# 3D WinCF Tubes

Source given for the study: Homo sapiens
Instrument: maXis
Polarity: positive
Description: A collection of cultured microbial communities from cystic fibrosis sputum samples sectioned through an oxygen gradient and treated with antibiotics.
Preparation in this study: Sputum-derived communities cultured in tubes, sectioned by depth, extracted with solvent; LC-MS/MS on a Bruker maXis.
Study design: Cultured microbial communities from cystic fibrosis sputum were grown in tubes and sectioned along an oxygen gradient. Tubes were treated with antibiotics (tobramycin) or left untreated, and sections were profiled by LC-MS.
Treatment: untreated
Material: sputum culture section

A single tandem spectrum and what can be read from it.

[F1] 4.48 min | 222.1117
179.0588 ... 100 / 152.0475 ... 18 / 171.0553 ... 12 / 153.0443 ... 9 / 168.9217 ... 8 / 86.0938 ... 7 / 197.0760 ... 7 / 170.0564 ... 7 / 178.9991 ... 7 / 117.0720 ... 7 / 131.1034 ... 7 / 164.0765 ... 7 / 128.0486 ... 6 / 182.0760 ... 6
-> Best ion formula, uncertain: C12H16NO3+.
